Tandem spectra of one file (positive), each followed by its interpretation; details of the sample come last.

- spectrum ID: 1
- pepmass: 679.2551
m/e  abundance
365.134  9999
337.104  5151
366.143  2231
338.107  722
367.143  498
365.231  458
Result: Ranked ion formulas (unconfirmed): C26H48O18P+ 0.17. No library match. Eluted at 4.3 min.

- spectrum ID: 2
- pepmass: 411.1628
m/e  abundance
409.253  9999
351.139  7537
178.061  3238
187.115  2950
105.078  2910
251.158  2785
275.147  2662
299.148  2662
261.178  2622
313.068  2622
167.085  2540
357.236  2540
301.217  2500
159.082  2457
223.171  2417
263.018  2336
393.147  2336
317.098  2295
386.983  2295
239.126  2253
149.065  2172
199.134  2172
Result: Tentative composition C20H27O9+. This spectrum alone may not be enough to confirm it. Eluted at 3.9 min.

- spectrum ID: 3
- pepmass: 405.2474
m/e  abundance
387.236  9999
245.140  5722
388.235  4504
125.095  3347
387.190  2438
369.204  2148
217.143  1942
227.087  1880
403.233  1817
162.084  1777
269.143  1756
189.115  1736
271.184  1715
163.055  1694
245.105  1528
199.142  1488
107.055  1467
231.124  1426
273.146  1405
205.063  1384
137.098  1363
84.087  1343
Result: Composition C20H37O8+; not identified further. A better scan would help confirm this. Eluted at 4.2 min.

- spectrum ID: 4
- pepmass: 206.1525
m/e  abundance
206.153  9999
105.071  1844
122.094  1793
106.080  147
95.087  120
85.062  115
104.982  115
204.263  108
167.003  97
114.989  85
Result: Composition C13H20NO+; not identified further. A better scan would help confirm this. Eluted at 4.3 min.
Peaks: 95.087: C7H11+ | 105.071: C8H9+ | 206.153: C13H20NO+ precursor

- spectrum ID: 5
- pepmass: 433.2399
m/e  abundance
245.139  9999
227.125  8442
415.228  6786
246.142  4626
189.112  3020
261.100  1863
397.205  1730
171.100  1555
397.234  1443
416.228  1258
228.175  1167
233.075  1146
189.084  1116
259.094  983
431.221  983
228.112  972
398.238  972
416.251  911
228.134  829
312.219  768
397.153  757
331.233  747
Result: Composition C21H37O9+; not identified further. A better scan would help confirm this. Eluted at 4.3 min.

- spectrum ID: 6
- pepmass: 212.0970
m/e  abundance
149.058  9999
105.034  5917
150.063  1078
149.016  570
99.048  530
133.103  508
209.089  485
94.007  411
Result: Tentative composition C11H15O4+. What was isolated is the M+1 isotope of that ion. Eluted at 3.9 min.

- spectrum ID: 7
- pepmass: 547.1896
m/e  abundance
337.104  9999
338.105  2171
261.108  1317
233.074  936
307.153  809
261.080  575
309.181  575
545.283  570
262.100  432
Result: Ranked ion formulas (unconfirmed): C26H31N2O11+ 0.11. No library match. Eluted at 3.9 min.

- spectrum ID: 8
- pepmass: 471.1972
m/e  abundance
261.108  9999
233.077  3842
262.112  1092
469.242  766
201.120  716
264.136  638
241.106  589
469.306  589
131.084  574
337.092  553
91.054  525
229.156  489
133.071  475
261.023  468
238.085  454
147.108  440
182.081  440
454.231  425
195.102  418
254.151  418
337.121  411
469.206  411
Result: Ion C24H32NaO8+, likely [M+Na]+ of C24H32O8; structure open. A better scan would help confirm this. Eluted at 4.0 min.
Peaks: 91.054: C7H7+ | 195.102: C11H15O3+ | 233.077: C11H14NaO4+ | 261.108: C13H18NaO4+

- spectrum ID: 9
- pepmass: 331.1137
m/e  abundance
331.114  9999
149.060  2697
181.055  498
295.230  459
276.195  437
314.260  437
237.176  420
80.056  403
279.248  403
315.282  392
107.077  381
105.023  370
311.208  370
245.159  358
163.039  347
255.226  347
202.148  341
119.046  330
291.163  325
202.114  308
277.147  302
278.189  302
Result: Tentative composition C18H19O6+. A better scan would help confirm this. Eluted at 4.3 min.

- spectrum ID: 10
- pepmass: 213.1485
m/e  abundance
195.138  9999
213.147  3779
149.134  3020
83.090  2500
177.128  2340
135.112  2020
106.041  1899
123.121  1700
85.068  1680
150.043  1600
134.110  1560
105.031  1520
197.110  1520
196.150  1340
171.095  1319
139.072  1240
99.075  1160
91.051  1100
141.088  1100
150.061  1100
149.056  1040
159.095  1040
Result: Ion C12H21O3+, likely [M+H]+ of C12H20O3; structure open. Some main peaks are unassigned, so the spectrum may be mixed. Eluted at 4.2 min.

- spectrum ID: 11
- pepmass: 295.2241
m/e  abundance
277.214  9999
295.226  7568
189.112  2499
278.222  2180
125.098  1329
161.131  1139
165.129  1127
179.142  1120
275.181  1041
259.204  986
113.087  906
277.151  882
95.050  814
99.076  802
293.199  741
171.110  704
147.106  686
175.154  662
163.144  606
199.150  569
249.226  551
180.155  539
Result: Tentative composition C18H31O3+. Eluted at 4.2 min.
Peaks: 95.050: C6H7O+ | 161.131: C12H17+ | 165.129: C11H17O+ | 179.142: C12H19O+ | 199.150: C15H19+ | 259.204: C18H27O+ | 277.214: C18H29O2+ | 295.226: C18H31O3+ precursor

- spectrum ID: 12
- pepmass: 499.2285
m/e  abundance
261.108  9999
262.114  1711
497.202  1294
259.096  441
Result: Tentative composition C26H36NaO8+. A better scan would help confirm this. Eluted at 4.2 min.
Peaks: 261.108: C13H18NaO4+

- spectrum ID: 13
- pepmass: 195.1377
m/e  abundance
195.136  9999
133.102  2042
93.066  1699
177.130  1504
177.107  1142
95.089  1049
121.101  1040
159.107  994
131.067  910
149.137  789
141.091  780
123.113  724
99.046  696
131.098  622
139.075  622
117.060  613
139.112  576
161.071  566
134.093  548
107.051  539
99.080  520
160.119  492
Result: Composition C12H19O2+; not identified further. Eluted at 4.2 min.

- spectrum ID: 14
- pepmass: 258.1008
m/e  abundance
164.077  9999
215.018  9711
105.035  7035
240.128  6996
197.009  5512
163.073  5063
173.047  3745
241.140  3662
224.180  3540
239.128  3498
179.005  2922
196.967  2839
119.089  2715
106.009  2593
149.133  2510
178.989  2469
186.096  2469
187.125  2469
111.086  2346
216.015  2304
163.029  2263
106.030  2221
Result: No formula scored well. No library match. Eluted at 4.1 min.

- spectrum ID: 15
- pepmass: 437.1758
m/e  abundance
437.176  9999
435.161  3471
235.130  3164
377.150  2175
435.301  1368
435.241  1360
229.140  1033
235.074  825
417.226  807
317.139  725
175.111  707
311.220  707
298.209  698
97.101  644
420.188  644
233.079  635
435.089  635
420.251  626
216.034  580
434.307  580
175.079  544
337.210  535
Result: Tentative composition C20H30NaO9+. A better scan would help confirm this. Eluted at 4.3 min.

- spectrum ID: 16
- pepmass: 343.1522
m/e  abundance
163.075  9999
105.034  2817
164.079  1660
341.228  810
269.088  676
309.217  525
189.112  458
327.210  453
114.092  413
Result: [M+H]+ of C20H22O5; best candidate, uncertain: Di(propylene glycol) dibenzoate, CC(COCC(C)OC(=O)c1ccccc1)OC(=O)c1ccccc1. Eluted at 4.0 min.
Possible structures for C20H22O5 [M+H]+ (probability): 0.60 Di(propylene glycol) dibenzoate, CC(COCC(C)OC(=O)c1ccccc1)OC(=O)c1ccccc1 | 0.08 2-(2-benzoyloxypropoxy)propyl benzoate, CC(COC(=O)c1ccccc1)OCC(C)OC(=O)c1ccccc1 | 0.07 3-(3-benzoyloxypropoxy)propyl benzoate, O=C(OCCCOCCCOC(=O)c1ccccc1)c1ccccc1 | 0.25 not listed
Peaks: 105.034: C7H5O+ | 163.075: C10H11O2+ | 189.112: C9H17O4+

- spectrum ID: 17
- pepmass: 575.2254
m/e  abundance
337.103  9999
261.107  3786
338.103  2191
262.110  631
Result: Tentative composition C31H36NaO9+. Eluted at 4.0 min.
Peaks: 261.107: C13H18NaO4+ | 337.103: C18H18NaO5+

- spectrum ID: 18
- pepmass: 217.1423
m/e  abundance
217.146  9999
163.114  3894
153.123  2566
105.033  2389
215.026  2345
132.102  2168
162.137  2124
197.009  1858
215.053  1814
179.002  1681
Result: Tentative composition C11H21O4+. A better scan would help confirm this. Eluted at 3.9 min.

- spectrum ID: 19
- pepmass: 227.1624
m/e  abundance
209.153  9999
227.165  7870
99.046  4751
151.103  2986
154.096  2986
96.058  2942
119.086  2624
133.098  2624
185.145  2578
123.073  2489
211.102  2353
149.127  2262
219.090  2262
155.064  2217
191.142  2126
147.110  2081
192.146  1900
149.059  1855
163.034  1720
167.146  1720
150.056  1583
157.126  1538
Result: Composition C13H23O3+; not identified further. A better scan would help confirm this. Eluted at 4.2 min.

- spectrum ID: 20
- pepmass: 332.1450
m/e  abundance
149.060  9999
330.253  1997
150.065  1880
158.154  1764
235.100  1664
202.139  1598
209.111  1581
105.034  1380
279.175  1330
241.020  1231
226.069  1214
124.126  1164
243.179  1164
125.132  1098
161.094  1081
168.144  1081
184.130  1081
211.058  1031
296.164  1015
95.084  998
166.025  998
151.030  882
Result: Tentative composition C18H22NO5+. A better scan would help confirm this. Eluted at 3.9 min.
Possible structures for C18H18O5 [M+NH4]+ (probability): 0.11 Diethylene glycol dibenzoate, O=C(OCCOCCOC(=O)c1ccccc1)c1ccccc1 | 0.89 not listed
Peaks: 95.084: C7H11+ | 105.034: C7H5O+ | 125.132: C9H17+ | 149.060: C9H9O2+ | 161.094: C11H13O+ | 226.069: C10H12NO5+

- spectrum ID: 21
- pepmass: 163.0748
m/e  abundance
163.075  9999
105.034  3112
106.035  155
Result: Ion C10H11O2+, likely [M+H]+ of C10H10O2; structure open. A better scan would help confirm this. Eluted at 4.0 min.
Possible structures for C10H10O2 [M+H]+ (probability): 0.31 Allyl benzoate, C=CCOC(=O)c1ccccc1 | 0.09 Benzoylacetone, CC(=O)CC(=O)c1ccccc1 | 0.08 1-(7-methoxycyclohepta-1,3,4,6-tetraen-1-yl)ethanone, COC1=CC=C=CC=C1C(C)=O | 0.52 not listed
Peaks: 105.034: C7H5O+ | 163.075: C10H11O2+ precursor

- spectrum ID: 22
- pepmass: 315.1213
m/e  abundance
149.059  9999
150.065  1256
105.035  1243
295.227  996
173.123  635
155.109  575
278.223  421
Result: [M+H]+ of C18H18O5; best candidate, uncertain: Diethylene glycol dibenzoate, O=C(OCCOCCOC(=O)c1ccccc1)c1ccccc1. A better scan would help confirm this. Eluted at 4.2 min.
Possible structures for C18H18O5 [M+H]+ (probability): 0.50 Diethylene glycol dibenzoate, O=C(OCCOCCOC(=O)c1ccccc1)c1ccccc1 | 0.50 not listed
Peaks: 105.035: C7H5O+ | 149.059: C9H9O2+

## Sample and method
Species: Homo sapiens
MS platform: maXis
Material: skin swab
Extract: 80% methanol
Clinical group: deceased
Method: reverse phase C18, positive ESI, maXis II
Treatment: decomposition of donor body outdoors
Title: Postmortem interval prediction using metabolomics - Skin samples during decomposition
